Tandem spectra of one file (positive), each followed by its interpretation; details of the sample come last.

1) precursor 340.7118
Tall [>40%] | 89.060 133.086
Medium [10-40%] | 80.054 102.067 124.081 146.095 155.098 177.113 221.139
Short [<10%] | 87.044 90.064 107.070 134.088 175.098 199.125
Small ions: 89.060 C4H9O2+. Observed at 3.2 min.

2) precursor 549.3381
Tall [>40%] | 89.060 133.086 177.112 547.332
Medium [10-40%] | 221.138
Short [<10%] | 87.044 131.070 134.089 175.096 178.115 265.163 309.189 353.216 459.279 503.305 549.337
Small ions: 89.060 C4H9O2+, 87.044 C4H7O2+. Observed at 3.0 min.

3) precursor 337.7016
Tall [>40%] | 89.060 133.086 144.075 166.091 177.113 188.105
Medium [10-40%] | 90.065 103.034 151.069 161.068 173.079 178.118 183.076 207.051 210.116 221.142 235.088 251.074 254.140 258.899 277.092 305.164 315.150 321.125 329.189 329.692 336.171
Small ions: 89.060 C4H9O2+. Observed at 3.2 min.

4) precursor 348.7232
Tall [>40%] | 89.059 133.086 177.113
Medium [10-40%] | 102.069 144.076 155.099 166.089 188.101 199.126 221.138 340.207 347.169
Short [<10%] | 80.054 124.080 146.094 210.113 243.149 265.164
Small ions: 144.076 C5H10N3O2+, 89.059 C4H9O2+. Observed at 3.2 min.

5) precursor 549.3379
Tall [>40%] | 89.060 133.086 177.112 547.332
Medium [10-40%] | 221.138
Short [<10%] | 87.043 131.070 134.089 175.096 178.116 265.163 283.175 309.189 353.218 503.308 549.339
Small ions: 131.070 C6H11O3+, 89.060 C4H9O2+, 87.043 C4H7O2+. Observed at 3.0 min.

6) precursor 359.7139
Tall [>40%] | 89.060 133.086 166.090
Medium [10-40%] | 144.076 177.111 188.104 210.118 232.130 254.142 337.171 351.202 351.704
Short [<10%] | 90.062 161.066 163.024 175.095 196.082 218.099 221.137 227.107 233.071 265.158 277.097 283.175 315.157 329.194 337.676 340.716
Small ions: 144.076 C5H10N3O2+, 89.060 C4H9O2+. Observed at 3.2 min.

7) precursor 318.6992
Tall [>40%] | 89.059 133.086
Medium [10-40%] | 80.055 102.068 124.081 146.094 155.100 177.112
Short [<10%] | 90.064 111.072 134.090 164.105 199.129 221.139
Small ions: 89.059 C4H9O2+. Observed at 3.1 min.

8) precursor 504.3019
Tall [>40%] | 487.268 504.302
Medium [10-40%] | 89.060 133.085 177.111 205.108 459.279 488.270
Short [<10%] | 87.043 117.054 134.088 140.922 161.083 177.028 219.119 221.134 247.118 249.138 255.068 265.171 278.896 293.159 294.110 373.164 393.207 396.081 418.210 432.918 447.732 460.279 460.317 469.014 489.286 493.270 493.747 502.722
Ion formula probably C21H46NO12+. This scan alone may not settle the call. Estimated probability 0.80. Observed at 3.1 min.
Peak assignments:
  504.302 = C21H46NO12+ (precursor)
  459.279 = C20H43O11+ (CH3NO lost)
  247.118 = C11H19O6+
  205.108 = C12H15NO2+•
  117.054 = C5H9O3+
  89.060 = C4H9O2+

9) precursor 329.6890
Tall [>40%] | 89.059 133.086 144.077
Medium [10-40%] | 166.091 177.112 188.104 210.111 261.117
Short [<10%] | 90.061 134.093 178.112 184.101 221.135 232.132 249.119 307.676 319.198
Small ions: 89.059 C4H9O2+. Observed at 3.1 min.

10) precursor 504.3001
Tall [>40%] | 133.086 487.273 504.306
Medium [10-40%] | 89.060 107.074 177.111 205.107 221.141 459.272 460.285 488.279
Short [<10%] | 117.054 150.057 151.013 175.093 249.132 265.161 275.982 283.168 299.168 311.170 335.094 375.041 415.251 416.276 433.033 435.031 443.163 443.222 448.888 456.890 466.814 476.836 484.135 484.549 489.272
Neutral losses: NH3 to 487.273. Small ions: 117.054 C5H9O3+, 89.060 C4H9O2+. Observed at 3.1 min.

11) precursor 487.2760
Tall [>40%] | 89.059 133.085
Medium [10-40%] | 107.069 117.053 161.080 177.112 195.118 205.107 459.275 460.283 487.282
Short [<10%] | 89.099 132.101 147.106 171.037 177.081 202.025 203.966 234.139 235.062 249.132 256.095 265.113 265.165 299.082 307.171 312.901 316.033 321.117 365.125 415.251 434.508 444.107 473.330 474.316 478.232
Ion formula probably C21H43O12+. Estimated probability 0.57. Observed at 3.1 min.
Structure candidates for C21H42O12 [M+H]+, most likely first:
  O=C(O)CCOCCOCCOCCOCCOCCOCCOCCOCCOCCO (0.09)
  C1COCCOCOCCOCCOCCOCOCCOCCOCOCCOCCO1 (0.05)
  COC(=O)COCCOCCOCCOCCOCCOCCOCCOCCOCCO (0.03)
  something else (0.83)
Peak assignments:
  415.251 = C18H39O10+ (C3H4O2 lost)
  265.165 = C12H25O6+
  249.132 = C11H21O6+
  205.107 = C9H17O5+
  161.080 = C7H13O4+
  89.059 = C4H9O2+

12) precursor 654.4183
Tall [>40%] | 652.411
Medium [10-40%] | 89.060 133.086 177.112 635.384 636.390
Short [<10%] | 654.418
Likely HO-PEG14-OH, OCCOCCOCCOCCOCCOCCOCCOCCOCCOCCOCCOCCOCCOCCO (C28H58O15, [M+NH4]+). What was isolated is the M+2 isotope of that ion. Estimated probability 0.70. Observed at 3.2 min.

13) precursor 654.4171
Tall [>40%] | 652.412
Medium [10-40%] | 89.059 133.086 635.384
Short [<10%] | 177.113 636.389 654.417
[M+NH4]+ of C28H58O15; best candidate, uncertain: HO-PEG14-OH, OCCOCCOCCOCCOCCOCCOCCOCCOCCOCCOCCOCCOCCOCCO. What was isolated is the M+2 isotope of that ion. Estimated probability 0.68. Observed at 3.1 min.

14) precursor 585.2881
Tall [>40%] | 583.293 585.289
Ion formula probably C24H50KO13+. This scan alone may not settle the call. Much of the strong signal is not assigned to this ion. Observed at 3.0 min.

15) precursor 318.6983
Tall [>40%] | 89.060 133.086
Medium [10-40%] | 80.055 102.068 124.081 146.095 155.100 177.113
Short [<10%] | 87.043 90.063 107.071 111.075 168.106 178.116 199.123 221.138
Small ions: 89.060 C4H9O2+, 87.043 C4H7O2+. Observed at 3.1 min.

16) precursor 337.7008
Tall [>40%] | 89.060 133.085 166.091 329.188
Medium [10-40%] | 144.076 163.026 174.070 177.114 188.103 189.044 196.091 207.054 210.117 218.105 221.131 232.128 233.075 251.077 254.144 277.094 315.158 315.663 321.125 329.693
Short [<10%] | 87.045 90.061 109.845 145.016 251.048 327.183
Small ions: 89.060 C4H9O2+. Observed at 3.1 min.

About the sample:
Sample origin: Homo sapiens
Acquired on: maXis
Study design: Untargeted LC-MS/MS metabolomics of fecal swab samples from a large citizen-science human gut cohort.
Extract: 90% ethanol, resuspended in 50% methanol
Material: feces
Clinical group: unhealthy (not otherwise specified)
Title: AmericanGut3K dataset
